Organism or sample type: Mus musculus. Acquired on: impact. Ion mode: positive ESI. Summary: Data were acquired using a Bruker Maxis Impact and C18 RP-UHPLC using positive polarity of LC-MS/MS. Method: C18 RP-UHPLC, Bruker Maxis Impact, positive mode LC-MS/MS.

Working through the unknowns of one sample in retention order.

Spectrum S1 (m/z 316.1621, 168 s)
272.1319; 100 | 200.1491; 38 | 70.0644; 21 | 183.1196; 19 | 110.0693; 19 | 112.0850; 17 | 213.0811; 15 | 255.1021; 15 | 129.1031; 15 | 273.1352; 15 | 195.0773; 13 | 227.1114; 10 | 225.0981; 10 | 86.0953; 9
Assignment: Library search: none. No confident formula. By mass alone: 129.1031 C6H13N2O+, 86.0953 C5H12N+, 70.0644 C4H8N+. Possible markers: 70.0644 (proline immonium).

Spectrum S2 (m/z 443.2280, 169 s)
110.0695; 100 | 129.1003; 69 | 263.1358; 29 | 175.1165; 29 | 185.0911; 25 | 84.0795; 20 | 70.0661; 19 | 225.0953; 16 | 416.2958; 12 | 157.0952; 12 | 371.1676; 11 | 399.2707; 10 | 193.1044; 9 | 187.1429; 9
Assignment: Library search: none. No confident formula. By mass alone: 84.0795 C5H10N+, 70.0661 C4H8N+. Possible markers: 84.0795 (lysine or pipecolate immonium), 70.0661 (proline immonium).

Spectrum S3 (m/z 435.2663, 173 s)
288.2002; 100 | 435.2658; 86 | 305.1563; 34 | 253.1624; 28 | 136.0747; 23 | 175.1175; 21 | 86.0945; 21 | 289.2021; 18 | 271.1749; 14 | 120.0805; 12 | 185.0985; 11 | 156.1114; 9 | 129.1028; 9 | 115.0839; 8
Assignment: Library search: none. No confident formula. By mass alone: 129.1028 C6H13N2O+.

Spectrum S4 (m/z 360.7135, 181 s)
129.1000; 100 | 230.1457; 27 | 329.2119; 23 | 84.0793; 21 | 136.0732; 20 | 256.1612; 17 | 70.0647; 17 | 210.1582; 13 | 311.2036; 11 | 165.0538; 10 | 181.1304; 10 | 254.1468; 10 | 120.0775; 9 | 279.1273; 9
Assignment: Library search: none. No confident formula. By mass alone: 70.0647 C4H8N+. Possible markers: 70.0647 (proline immonium).

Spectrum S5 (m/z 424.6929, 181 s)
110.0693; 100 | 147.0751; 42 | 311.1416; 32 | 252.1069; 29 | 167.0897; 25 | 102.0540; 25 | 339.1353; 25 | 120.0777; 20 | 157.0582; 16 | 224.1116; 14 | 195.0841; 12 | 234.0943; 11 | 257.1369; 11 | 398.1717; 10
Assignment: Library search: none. No confident formula. By mass alone: 147.0751 C5H11N2O3+, 102.0540 C4H8NO2+.

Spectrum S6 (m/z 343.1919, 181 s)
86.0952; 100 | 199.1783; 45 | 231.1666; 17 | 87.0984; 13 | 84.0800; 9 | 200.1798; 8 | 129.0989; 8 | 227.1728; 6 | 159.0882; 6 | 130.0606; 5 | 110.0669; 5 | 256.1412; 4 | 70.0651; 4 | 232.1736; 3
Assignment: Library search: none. No confident formula. By mass alone: 86.0952 C5H12N+, 84.0800 C5H10N+. Possible markers: 86.0952 (leucine or isoleucine immonium).

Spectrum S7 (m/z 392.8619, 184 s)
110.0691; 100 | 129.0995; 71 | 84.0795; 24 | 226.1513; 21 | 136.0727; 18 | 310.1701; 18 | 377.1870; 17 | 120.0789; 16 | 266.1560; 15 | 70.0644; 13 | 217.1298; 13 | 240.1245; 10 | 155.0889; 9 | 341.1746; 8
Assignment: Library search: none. No confident formula. By mass alone: 84.0795 C5H10N+, 70.0644 C4H8N+. Possible markers: 84.0795 (lysine or pipecolate immonium).

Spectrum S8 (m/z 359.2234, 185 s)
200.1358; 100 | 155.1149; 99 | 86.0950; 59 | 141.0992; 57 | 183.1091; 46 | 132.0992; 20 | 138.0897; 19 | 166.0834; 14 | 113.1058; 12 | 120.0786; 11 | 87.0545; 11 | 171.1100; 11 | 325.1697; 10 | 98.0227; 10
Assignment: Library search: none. No confident formula. By mass alone: 87.0545 C3H7N2O+, 86.0950 C5H12N+. Possible markers: 86.0950 (leucine or isoleucine immonium).

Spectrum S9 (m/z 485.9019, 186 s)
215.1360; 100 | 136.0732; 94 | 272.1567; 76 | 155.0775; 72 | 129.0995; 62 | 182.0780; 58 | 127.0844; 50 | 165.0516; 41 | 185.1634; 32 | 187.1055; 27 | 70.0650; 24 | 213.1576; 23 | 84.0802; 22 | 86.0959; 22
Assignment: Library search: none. No confident formula. By mass alone: 86.0959 C5H12N+, 84.0802 C5H10N+, 70.0650 C4H8N+. Possible markers: 86.0959 (leucine or isoleucine immonium), 84.0802 (lysine or pipecolate immonium), 70.0650 (proline immonium).

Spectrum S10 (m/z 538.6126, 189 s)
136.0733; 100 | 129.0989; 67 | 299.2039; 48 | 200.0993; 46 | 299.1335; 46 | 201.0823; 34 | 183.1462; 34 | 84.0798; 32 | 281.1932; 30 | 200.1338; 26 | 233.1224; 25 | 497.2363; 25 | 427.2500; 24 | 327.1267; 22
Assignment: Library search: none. No confident formula. By mass alone: 84.0798 C5H10N+. Possible markers: 84.0798 (lysine or pipecolate immonium).

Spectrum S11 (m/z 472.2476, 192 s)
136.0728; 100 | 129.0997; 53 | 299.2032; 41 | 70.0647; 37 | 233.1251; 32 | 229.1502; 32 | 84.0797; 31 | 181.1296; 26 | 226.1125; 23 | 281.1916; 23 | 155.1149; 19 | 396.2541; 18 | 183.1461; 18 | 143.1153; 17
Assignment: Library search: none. No confident formula. By mass alone: 84.0797 C5H10N+, 70.0647 C4H8N+. Possible markers: 84.0797 (lysine or pipecolate immonium), 70.0647 (proline immonium).

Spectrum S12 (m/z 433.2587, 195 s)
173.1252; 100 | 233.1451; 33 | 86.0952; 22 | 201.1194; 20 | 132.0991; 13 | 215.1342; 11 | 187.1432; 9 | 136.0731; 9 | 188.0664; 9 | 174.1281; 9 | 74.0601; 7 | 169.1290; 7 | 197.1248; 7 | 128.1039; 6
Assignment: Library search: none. No confident formula. By mass alone: 86.0952 C5H12N+, 74.0601 C3H8NO+. Possible markers: 86.0952 (leucine or isoleucine immonium).

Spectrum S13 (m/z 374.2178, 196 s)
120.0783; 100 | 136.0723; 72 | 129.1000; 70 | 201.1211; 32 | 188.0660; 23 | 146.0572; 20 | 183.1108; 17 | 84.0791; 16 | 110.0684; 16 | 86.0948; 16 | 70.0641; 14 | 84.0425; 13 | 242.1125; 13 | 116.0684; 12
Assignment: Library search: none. No confident formula. By mass alone: 70.0641 C4H8N+.

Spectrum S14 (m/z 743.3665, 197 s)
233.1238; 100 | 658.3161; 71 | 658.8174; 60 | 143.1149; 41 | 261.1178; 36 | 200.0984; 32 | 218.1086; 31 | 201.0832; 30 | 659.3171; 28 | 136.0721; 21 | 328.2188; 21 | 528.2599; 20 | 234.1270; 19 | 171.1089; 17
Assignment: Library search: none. No confident formula.

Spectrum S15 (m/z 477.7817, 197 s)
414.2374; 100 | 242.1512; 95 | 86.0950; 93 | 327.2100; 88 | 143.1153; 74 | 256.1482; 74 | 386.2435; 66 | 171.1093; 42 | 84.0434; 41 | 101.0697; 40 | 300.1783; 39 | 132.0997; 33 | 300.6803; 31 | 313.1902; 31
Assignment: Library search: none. No confident formula. By mass alone: 101.0697 C4H9N2O+, 86.0950 C5H12N+. Possible markers: 86.0950 (leucine or isoleucine immonium).
